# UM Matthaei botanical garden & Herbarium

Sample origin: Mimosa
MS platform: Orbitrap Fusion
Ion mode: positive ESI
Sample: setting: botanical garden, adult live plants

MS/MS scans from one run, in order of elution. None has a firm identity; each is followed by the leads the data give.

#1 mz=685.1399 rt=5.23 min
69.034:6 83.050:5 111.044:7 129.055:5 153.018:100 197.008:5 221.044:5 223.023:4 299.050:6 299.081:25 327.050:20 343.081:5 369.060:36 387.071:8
Best ion formula, uncertain: C32H29O17+.
Peak assignments: 69.034 C4H5O+ | 83.050 C5H7O+ | 111.044 C6H7O2+ | 129.055 C6H9O3+ | 327.050 C17H11O7+ | 343.081 C18H15O7+

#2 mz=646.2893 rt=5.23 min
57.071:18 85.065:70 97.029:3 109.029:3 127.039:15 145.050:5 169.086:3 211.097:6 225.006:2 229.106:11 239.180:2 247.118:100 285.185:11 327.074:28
Best ion formula, uncertain: C30H48NO12S+. This ion alone may not settle the call.
Peak assignments: 57.071 C4H9+ | 85.065 C5H9O+ | 127.039 C6H7O3+ | 145.050 C6H9O4+ | 211.097 C11H15O4+ | 229.106 C15H17S+ | 247.118 C11H19O6+ | 285.185 C19H25O2+ | 327.074 C11H19O9S+

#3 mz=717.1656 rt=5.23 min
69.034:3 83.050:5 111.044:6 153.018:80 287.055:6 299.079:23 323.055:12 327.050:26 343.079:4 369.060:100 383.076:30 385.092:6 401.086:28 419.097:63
Best ion formula, uncertain: C33H33O18+.
Peak assignments: 83.050 C5H7O+ | 111.044 C6H7O2+ | 287.055 C15H11O6+ | 323.055 C18H11O6+ | 369.060 C19H13O8+ | 385.092 C20H17O8+ | 419.097 C20H19O10+

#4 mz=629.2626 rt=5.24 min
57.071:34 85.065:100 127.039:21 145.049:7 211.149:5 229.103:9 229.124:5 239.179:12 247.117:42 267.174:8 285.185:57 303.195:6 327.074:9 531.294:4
Likely formula C30H44O12S ([M+H]+, ion C30H45O12S+). Likely class: Prenol lipids.
Peak assignments: 57.071 C4H9+ | 85.065 C5H9O+ | 127.039 C6H7O3+ | 145.049 C6H9O4+ | 211.149 C16H19+ | 229.124 C15H17O2+ | 239.179 C18H23+ | 267.174 C19H23O+ | 285.185 C19H25O2+ | 303.195 C19H27O3+

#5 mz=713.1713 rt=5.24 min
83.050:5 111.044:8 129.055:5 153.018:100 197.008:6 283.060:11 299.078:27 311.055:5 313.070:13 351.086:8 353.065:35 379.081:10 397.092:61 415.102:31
Likely formula C34H32O17 ([M+H]+, ion C34H33O17+). Likely class: Flavonoids.
Peak assignments: 83.050 C5H7O+ | 111.044 C6H7O2+ | 129.055 C6H9O3+ | 197.008 C8H5O6+ | 283.060 C16H11O5+ | 299.078 C13H15O8+ | 311.055 C17H11O6+ | 313.070 C17H13O6+ | 351.086 C20H15O6+ | 353.065 C19H13O7+ | 397.092 C21H17O8+

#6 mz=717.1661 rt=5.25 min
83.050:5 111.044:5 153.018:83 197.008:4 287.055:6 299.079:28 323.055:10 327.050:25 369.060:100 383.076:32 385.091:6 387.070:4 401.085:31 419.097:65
Best ion formula, uncertain: C33H33O18+.
Peak assignments: 83.050 C5H7O+ | 111.044 C6H7O2+ | 287.055 C15H11O6+ | 323.055 C18H11O6+ | 327.050 C17H11O7+ | 369.060 C19H13O8+ | 419.097 C20H19O10+

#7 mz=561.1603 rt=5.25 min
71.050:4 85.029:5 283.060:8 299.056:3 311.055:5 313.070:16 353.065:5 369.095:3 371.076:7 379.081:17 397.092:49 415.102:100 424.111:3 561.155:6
Likely cassiaoccidentalin A, CC1OC(c2c(O)cc3oc(-c4ccc(O)cc4)cc(=O)c3c2O)C(OC2OC(C)C(O)C(O)C2O)C(=O)C1O or a close isomer (C27H28O13, [M+H]+). Likely class: Flavonoids.
Peak assignments: 71.050 C4H7O+ | 85.029 C4H5O2+ | 283.060 C16H11O5+ | 353.065 C19H13O7+ | 371.076 C19H15O8+ | 379.081 C21H15O7+ | 397.092 C21H17O8+ | 415.102 C21H19O9+

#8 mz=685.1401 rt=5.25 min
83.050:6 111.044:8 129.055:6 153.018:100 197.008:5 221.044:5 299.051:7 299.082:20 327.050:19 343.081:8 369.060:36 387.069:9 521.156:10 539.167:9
Best ion formula, uncertain: C32H29O17+.
Peak assignments: 83.050 C5H7O+ | 111.044 C6H7O2+ | 129.055 C6H9O3+ | 327.050 C17H11O7+ | 343.081 C18H15O7+

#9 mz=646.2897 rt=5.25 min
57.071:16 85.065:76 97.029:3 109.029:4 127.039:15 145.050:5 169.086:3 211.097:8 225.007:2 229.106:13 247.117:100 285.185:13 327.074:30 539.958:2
Best ion formula, uncertain: C30H48NO12S+. This ion alone may not settle the call.
Peak assignments: 57.071 C4H9+ | 85.065 C5H9O+ | 109.029 C6H5O2+ | 127.039 C6H7O3+ | 145.050 C6H9O4+ | 211.097 C11H15O4+ | 229.106 C15H17S+ | 247.117 C11H19O6+ | 285.185 C19H25O2+ | 327.074 C11H19O9S+

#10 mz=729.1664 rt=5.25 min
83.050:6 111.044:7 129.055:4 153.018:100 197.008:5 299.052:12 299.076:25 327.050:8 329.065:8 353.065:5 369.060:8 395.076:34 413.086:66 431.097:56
Likely formula C34H32O18 ([M+H]+, ion C34H33O18+). Likely class: Flavonoids.
Peak assignments: 83.050 C5H7O+ | 111.044 C6H7O2+ | 129.055 C6H9O3+ | 197.008 C8H5O6+ | 299.076 C13H15O8+ | 353.065 C19H13O7+ | 395.076 C21H15O8+ | 413.086 C21H17O9+ | 431.097 C21H19O10+

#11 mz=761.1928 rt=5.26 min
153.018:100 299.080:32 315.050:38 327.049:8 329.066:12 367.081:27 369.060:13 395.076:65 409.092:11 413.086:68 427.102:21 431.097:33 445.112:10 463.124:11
Likely formula C35H36O19 ([M+H]+, ion C35H37O19+).

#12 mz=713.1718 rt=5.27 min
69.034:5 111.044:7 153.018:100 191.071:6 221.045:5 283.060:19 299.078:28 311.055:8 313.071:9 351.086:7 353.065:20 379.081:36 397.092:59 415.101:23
Likely formula C34H32O17 ([M+H]+, ion C34H33O17+).
Peak assignments: 69.034 C4H5O+ | 111.044 C6H7O2+ | 191.071 C11H11O3+ | 221.045 C11H9O5+ | 283.060 C16H11O5+ | 299.078 C13H15O8+ | 313.071 C17H13O6+ | 351.086 C20H15O6+ | 397.092 C21H17O8+

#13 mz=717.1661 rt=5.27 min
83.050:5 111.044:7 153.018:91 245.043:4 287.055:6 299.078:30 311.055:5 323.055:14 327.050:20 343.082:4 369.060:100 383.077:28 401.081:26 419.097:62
Best ion formula, uncertain: C33H33O18+.
Peak assignments: 83.050 C5H7O+ | 111.044 C6H7O2+ | 287.055 C15H11O6+ | 299.078 C13H15O8+ | 311.055 C17H11O6+ | 323.055 C18H11O6+ | 327.050 C17H11O7+ | 343.082 C18H15O7+ | 369.060 C19H13O8+ | 383.077 C20H15O8+

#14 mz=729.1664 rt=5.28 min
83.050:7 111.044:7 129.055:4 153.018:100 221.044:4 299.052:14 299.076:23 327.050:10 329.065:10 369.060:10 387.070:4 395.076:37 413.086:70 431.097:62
Likely formula C34H32O18 ([M+H]+, ion C34H33O18+). Likely class: Flavonoids.
Peak assignments: 83.050 C5H7O+ | 111.044 C6H7O2+ | 129.055 C6H9O3+ | 299.076 C13H15O8+ | 327.050 C17H11O7+ | 395.076 C21H15O8+ | 413.086 C21H17O9+ | 431.097 C21H19O10+

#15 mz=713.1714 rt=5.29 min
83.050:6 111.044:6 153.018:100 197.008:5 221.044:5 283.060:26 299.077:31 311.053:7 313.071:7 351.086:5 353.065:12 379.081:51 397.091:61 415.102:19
Likely formula C34H32O17 ([M+H]+, ion C34H33O17+). Likely class: Flavonoids.
Peak assignments: 83.050 C5H7O+ | 111.044 C6H7O2+ | 221.044 C11H9O5+ | 283.060 C16H11O5+ | 299.077 C13H15O8+ | 313.071 C17H13O6+ | 351.086 C20H15O6+ | 415.102 C21H19O9+

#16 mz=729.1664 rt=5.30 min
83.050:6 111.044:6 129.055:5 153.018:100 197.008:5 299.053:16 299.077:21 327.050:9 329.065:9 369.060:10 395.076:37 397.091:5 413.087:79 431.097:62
Likely formula C34H32O18 ([M+H]+, ion C34H33O18+). Likely class: Flavonoids.
Peak assignments: 83.050 C5H7O+ | 111.044 C6H7O2+ | 129.055 C6H9O3+ | 197.008 C8H5O6+ | 299.077 C13H15O8+ | 327.050 C17H11O7+ | 329.065 C17H13O7+ | 395.076 C21H15O8+ | 413.087 C21H17O9+ | 431.097 C21H19O10+

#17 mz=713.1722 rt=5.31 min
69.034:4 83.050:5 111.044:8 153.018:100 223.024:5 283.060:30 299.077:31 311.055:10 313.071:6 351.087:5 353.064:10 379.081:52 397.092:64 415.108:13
Likely formula C34H32O17 ([M+H]+, ion C34H33O17+). Likely class: Flavonoids.
Peak assignments: 69.034 C4H5O+ | 83.050 C5H7O+ | 111.044 C6H7O2+ | 223.024 C10H7O6+ | 299.077 C13H15O8+ | 313.071 C17H13O6+ | 351.087 C20H15O6+ | 379.081 C21H15O7+ | 397.092 C21H17O8+ | 415.108 C14H23O14+

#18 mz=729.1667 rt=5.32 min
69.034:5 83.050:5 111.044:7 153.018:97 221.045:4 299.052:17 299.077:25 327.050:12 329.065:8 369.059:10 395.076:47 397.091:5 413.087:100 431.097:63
Likely formula C34H32O18 ([M+H]+, ion C34H33O18+).
Peak assignments: 69.034 C4H5O+ | 83.050 C5H7O+ | 111.044 C6H7O2+ | 221.045 C11H9O5+ | 299.077 C13H15O8+ | 327.050 C17H11O7+ | 395.076 C21H15O8+ | 413.087 C21H17O9+ | 431.097 C21H19O10+

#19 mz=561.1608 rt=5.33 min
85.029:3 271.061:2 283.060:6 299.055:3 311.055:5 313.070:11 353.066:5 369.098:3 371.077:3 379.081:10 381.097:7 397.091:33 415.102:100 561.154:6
The ion is C27H29O13+.

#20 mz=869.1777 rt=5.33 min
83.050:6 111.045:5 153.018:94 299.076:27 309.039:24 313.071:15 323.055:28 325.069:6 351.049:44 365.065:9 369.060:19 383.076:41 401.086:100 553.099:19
Best ion formula, uncertain: C40H37O22+.

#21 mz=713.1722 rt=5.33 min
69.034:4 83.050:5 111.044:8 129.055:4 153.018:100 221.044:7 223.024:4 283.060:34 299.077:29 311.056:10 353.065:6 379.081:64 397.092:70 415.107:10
Likely formula C34H32O17 ([M+H]+, ion C34H33O17+).
Peak assignments: 69.034 C4H5O+ | 83.050 C5H7O+ | 111.044 C6H7O2+ | 129.055 C6H9O3+ | 223.024 C10H7O6+ | 299.077 C13H15O8+ | 311.056 C17H11O6+ | 379.081 C21H15O7+ | 397.092 C21H17O8+

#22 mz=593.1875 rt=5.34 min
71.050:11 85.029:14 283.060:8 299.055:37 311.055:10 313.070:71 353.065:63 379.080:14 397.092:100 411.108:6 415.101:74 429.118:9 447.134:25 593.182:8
The ion is C28H33O14+. This scan alone may not settle the call.

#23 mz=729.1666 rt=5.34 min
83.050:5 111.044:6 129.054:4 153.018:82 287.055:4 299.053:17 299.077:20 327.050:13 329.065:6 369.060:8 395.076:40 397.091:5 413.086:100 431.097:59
Likely formula C34H32O18 ([M+H]+, ion C34H33O18+). Likely class: Flavonoids.
Peak assignments: 83.050 C5H7O+ | 111.044 C6H7O2+ | 129.054 C6H9O3+ | 287.055 C15H11O6+ | 299.077 C13H15O8+ | 327.050 C17H11O7+ | 395.076 C21H15O8+ | 397.091 C21H17O8+ | 413.086 C21H17O9+ | 431.097 C21H19O10+

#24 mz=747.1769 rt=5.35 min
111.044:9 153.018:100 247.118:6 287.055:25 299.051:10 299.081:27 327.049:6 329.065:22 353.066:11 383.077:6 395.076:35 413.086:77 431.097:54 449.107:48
Likely formula C34H34O19 ([M+H]+, ion C34H35O19+).

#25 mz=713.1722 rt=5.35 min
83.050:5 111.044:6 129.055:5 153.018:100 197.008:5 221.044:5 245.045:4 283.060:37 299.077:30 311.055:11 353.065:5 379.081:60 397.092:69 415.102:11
Likely formula C34H32O17 ([M+H]+, ion C34H33O17+). Likely class: Flavonoids.
Peak assignments: 83.050 C5H7O+ | 111.044 C6H7O2+ | 129.055 C6H9O3+ | 245.045 C13H9O5+ | 299.077 C13H15O8+ | 311.055 C17H11O6+ | 379.081 C21H15O7+ | 397.092 C21H17O8+ | 415.102 C21H19O9+

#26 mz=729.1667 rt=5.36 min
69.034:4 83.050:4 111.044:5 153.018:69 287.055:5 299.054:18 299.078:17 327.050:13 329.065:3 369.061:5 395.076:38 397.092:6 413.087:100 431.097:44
Likely formula C34H32O18 ([M+H]+, ion C34H33O18+). Likely class: Flavonoids.
Peak assignments: 83.050 C5H7O+ | 111.044 C6H7O2+ | 287.055 C15H11O6+ | 299.078 C13H15O8+ | 327.050 C17H11O7+ | 369.061 C19H13O8+ | 395.076 C21H15O8+ | 397.092 C21H17O8+ | 413.087 C21H17O9+ | 431.097 C21H19O10+

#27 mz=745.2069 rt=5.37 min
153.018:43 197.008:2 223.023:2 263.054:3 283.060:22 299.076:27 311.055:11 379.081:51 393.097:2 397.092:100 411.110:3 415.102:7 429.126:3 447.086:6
Best ion formula, uncertain: C37H38NaO15+. This ion alone may not settle the call.
Peak assignments: 299.076 C13H15O8+ | 311.055 C15H12NaO6+ | 415.102 C19H20NaO9+ | 447.086 C26H16NaO6+

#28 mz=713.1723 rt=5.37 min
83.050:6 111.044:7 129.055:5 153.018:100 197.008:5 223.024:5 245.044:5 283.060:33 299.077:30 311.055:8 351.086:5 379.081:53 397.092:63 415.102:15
Likely formula C34H32O17 ([M+H]+, ion C34H33O17+). Likely class: Flavonoids.
Peak assignments: 83.050 C5H7O+ | 111.044 C6H7O2+ | 129.055 C6H9O3+ | 197.008 C8H5O6+ | 223.024 C10H7O6+ | 283.060 C16H11O5+ | 299.077 C13H15O8+ | 311.055 C17H11O6+ | 351.086 C20H15O6+ | 379.081 C21H15O7+ | 397.092 C21H17O8+ | 415.102 C21H19O9+

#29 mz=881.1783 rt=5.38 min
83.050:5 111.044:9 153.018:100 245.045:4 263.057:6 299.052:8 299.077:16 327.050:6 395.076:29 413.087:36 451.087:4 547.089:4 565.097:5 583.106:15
Best ion formula, uncertain: C39H38NaO22+. This ion alone may not settle the call.
Peak assignments: 83.050 C5H7O+ | 111.044 C6H7O2+ | 263.057 C13H11O6+ | 299.077 C13H15O8+ | 327.050 C17H11O7+ | 565.097 C26H22NaO13+ | 583.106 C26H24NaO14+
